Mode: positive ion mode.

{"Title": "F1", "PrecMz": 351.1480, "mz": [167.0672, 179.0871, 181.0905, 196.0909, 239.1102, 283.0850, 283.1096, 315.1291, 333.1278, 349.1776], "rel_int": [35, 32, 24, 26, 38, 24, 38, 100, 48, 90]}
Neutral losses: 2 H2O to 315.1291, C5H8 to 283.0850. Formula: undetermined. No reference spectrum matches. Eluted at 2.4 min.

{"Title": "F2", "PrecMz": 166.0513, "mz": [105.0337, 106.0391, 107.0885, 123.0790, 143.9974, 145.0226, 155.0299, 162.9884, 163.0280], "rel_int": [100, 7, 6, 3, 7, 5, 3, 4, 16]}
Ranked ion formulas (unconfirmed): C8H8NO3+ (30% of fragment height). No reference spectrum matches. Eluted at 3.4 min.

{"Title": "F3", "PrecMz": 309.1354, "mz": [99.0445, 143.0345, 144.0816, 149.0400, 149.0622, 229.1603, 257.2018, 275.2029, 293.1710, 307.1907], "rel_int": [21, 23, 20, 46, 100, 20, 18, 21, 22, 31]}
Formula: undetermined. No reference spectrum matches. Eluted at 4.3 min.

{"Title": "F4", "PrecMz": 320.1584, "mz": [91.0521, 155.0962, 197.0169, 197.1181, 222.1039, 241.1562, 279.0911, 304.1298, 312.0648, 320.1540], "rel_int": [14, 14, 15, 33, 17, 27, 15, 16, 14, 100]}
Ranked ion formulas (unconfirmed): C16H22N3O4+ (49% of fragment height). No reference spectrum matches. Eluted at 4.5 min.

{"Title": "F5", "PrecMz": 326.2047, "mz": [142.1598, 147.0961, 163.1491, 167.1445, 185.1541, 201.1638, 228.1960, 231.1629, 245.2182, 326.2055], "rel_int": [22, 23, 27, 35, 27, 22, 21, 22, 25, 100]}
By mass alone: 163.1491 C12H19+, 142.1598 C9H20N+. Formula: undetermined. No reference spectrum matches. Eluted at 8.4 min.

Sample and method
Source: Homo sapiens
Mass spectrometer: maXis
Method: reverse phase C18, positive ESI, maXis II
Extract: 80% methanol
Material: skin swab
Clinical group: deceased
Treatment: decomposition of donor body outdoors
Dataset: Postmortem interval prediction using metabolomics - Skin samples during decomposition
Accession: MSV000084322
